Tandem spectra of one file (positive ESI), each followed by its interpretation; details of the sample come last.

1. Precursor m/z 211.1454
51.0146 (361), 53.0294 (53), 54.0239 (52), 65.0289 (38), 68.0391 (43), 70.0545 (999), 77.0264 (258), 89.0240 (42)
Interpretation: Ion formula probably C11H19N2O2+. This scan alone may not settle the call. Some main peaks are unassigned, so the spectrum may be mixed. Elutes at 69 s.

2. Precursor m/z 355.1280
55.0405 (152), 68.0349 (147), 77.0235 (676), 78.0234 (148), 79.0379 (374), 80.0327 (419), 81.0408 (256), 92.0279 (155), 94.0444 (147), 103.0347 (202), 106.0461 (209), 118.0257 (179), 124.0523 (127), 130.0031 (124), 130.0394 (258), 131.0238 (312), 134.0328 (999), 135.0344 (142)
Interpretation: Fragments with one fitting formula: 79.0379 C2H7O3+. No confident formula. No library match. Elutes at 54 s.

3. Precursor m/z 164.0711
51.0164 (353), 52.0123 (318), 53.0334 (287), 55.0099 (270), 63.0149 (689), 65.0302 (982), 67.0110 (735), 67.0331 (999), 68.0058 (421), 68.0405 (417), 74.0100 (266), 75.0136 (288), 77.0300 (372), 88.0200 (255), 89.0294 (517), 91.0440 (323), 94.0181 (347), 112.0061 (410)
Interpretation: Ion formula probably C9H10NO2+. This scan alone may not settle the call. Some main peaks are unassigned, so the spectrum may be mixed. Elutes at 66 s.

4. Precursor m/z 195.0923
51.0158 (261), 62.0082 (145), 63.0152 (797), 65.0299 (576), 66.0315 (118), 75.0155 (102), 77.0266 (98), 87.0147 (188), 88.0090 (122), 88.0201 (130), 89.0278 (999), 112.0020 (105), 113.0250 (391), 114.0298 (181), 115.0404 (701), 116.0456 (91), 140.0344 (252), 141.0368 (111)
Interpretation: The ion is C13H11N2+. This scan alone may not settle the call. Some main peaks are unassigned, so the spectrum may be mixed. Elutes at 66 s.

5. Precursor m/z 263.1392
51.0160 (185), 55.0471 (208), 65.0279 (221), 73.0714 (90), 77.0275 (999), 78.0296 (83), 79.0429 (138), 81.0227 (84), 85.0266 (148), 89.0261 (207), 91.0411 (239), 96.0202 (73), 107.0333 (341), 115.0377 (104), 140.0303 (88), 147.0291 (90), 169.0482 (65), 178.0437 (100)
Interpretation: The ion is C14H19N2O3+. This scan alone may not settle the call. Some main peaks are unassigned, so the spectrum may be mixed. Elutes at 61 s.

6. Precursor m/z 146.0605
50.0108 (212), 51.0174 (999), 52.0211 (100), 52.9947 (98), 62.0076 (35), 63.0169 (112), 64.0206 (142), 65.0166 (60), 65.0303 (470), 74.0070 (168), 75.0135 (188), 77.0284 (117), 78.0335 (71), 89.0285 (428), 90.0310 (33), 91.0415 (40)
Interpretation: The ion is C9H8NO+. Some main peaks are unassigned, so the spectrum may be mixed. Elutes at 62 s.

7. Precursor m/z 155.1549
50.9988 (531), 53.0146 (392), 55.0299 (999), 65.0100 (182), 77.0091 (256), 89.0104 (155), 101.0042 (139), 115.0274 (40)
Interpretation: Ion formula probably C9H19N2+. This scan alone may not settle the call. Elutes at 55 s.

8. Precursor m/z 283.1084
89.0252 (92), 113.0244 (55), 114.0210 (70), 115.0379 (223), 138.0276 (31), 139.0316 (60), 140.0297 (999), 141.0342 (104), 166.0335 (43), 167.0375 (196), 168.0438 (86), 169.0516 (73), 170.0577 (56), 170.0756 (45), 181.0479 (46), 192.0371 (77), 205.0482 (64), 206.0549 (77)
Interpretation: The ion is C16H15N2O3+. This scan alone may not settle the call. Some main peaks are unassigned, so the spectrum may be mixed. Elutes at 59 s.

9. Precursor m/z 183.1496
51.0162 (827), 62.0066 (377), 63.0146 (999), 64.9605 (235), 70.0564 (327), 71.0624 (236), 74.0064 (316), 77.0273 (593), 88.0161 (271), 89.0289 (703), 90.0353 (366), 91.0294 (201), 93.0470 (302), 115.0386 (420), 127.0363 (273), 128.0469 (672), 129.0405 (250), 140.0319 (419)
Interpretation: Ion formula probably C10H19N2O+. This scan alone may not settle the call. Some main peaks are unassigned, so the spectrum may be mixed. Elutes at 70 s.

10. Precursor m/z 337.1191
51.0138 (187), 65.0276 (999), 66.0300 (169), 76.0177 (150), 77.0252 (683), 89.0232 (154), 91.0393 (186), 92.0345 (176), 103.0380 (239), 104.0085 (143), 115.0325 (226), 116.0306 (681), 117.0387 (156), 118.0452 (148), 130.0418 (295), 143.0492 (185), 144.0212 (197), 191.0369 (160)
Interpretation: Fragments with one fitting formula: 103.0380 C4H7O3+, 89.0232 C3H5O3+. No confident formula. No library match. Elutes at 68 s.

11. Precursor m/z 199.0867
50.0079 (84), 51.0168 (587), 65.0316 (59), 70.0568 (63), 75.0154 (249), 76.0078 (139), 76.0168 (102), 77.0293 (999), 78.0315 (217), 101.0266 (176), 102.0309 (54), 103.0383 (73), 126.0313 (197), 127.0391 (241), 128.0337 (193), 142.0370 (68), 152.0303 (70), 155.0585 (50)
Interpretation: The ion is C12H11N2O+. This scan alone may not settle the call. Some main peaks are unassigned, so the spectrum may be mixed. Elutes at 62 s.

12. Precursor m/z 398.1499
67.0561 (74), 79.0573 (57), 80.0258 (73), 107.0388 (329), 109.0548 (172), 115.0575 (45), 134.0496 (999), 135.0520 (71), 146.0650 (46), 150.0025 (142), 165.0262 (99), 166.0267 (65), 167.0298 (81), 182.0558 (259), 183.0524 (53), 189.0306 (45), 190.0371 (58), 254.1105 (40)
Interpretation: Ion C16H24N5O5S+, likely [M+H]+ of C16H23N5O5S; structure open. This scan alone may not settle the call. Confidence 0.75. Elutes at 73 s.
Peak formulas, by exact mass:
- 115.0575 C6H11S+
- 182.0558 C7H8N3O3+
- 254.1105 C11H16N3O4+ (loss of C5H8N2OS)
Ranked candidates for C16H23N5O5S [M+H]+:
- 2-Methylthioribosyl-trans-zeatin, CSc1nc(NCC=C(C)CO)c2ncn(C3OC(CO)C(O)C3O)c2n1 (0.10)
- C=C(C)CC(O)Nc1nc(SC)nc2c1ncn2C1OC(CO)C(O)C1O (0.03)
- not listed (0.87)

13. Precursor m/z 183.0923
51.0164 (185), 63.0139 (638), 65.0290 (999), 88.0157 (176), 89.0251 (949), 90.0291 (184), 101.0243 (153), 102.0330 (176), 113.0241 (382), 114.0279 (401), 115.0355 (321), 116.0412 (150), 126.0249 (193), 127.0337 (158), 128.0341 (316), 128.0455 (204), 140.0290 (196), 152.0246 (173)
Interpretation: Ion formula probably C12H11N2+. This scan alone may not settle the call. Some main peaks are unassigned, so the spectrum may be mixed. Elutes at 68 s.

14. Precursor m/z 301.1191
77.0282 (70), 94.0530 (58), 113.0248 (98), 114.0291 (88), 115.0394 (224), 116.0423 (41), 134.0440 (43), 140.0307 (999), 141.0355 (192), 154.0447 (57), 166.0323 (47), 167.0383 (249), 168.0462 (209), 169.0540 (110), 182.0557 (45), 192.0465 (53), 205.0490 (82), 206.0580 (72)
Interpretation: The ion is C16H17N2O4+. This scan alone may not settle the call. Some main peaks are unassigned, so the spectrum may be mixed. Elutes at 61 s.

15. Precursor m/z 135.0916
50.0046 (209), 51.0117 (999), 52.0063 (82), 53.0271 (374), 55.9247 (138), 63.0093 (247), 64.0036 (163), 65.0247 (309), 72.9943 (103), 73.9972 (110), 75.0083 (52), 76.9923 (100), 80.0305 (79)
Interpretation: Ion formula probably C8H11N2+. Confidence 0.59. Elutes at 54 s.
Ranked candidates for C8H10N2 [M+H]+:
- 5,6,7,8-tetrahydroquinoxaline, c1cnc2c(n1)CCCC2 (0.13)
- not listed (0.87)

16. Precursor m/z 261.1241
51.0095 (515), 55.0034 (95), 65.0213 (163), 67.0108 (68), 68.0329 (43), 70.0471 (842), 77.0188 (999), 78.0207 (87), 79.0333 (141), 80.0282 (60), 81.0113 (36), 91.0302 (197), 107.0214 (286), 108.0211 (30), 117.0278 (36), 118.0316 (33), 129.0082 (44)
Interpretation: The ion is C14H17N2O3+. This scan alone may not settle the call. Some main peaks are unassigned, so the spectrum may be mixed. Elutes at 56 s.

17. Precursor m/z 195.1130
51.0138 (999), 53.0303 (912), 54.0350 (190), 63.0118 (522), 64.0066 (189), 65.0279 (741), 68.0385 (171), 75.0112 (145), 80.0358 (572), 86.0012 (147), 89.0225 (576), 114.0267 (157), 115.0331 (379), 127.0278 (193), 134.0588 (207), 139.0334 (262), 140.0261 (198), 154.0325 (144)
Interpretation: Ion formula probably C10H15N2O2+. This scan alone may not settle the call. Some main peaks are unassigned, so the spectrum may be mixed. Elutes at 69 s.

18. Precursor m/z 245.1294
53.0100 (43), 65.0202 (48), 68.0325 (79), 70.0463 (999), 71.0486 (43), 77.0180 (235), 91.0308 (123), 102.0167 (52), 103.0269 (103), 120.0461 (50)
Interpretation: Ion formula probably C14H17N2O2+. This scan alone may not settle the call. Some main peaks are unassigned, so the spectrum may be mixed. Elutes at 76 s.

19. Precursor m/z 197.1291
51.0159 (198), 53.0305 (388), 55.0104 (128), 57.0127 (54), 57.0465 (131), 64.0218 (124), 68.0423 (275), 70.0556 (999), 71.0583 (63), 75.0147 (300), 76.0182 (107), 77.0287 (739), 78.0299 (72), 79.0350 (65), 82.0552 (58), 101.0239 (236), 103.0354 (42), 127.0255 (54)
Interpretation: Ion formula probably C10H17N2O2+. This scan alone may not settle the call. Some main peaks are unassigned, so the spectrum may be mixed. Elutes at 61 s.

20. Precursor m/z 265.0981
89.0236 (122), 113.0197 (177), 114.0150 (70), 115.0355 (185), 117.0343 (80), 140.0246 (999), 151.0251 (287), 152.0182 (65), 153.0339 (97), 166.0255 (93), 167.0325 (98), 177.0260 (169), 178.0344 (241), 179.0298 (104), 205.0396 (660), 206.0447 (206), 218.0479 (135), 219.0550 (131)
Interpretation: Ion C16H13N2O2+, likely [M+H]+ of C16H12N2O2; structure open. This scan alone may not settle the call. Confidence 0.85. Elutes at 75 s.
Peak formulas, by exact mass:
- 117.0343 C8H5O+ (loss of C8H8N2O)

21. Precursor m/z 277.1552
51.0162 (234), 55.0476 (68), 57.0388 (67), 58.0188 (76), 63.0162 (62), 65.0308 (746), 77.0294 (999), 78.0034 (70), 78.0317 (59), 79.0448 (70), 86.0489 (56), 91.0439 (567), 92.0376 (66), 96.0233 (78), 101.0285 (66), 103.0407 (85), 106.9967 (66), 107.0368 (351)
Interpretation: The ion is C15H21N2O3+. This scan alone may not settle the call. Some main peaks are unassigned, so the spectrum may be mixed. Elutes at 67 s.

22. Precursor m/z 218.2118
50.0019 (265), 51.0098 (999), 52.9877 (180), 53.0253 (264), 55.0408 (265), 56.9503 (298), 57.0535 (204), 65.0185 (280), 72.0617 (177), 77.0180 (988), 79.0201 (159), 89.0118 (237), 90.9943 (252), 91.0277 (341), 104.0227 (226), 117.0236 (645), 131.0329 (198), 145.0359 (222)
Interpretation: Ion formula probably C12H28NO2+. This scan alone may not settle the call. Some main peaks are unassigned, so the spectrum may be mixed. Elutes at 81 s.

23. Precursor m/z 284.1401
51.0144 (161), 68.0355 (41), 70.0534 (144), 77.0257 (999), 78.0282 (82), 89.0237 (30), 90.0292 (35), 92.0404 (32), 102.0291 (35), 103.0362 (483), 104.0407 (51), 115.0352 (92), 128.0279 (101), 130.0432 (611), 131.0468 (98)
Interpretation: Likely cyclo(L-Trp-L-Pro), O=C1NC(Cc2c[nH]c3ccccc23)C(=O)N2CCCC12 or a close isomer (C16H17N3O2, [M+H]+). This scan alone may not settle the call. Confidence 0.76. Elutes at 78 s.
Ranked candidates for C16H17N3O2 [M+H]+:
- cyclo(L-Trp-L-Pro), O=C1NC(Cc2c[nH]c3ccccc23)C(=O)N2CCCC12 (0.76)
- not listed (0.24)

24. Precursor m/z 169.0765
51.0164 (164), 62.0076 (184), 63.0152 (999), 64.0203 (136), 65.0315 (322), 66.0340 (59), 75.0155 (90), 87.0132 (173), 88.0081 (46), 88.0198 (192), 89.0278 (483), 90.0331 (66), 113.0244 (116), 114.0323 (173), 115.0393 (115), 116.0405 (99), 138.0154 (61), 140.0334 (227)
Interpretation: The ion is C11H9N2+. This scan alone may not settle the call. Some main peaks are unassigned, so the spectrum may be mixed. Elutes at 62 s.

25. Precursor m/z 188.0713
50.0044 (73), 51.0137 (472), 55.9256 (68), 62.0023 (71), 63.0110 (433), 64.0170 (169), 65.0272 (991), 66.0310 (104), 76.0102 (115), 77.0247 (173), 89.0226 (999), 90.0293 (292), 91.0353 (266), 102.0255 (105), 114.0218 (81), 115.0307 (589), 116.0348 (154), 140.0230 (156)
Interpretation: The ion is C11H10NO2+. This scan alone may not settle the call. Some main peaks are unassigned, so the spectrum may be mixed. Elutes at 75 s.

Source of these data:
Source: Antarctic bacteria
Acquired on: Agilent QTOF
Medium: YES
Title: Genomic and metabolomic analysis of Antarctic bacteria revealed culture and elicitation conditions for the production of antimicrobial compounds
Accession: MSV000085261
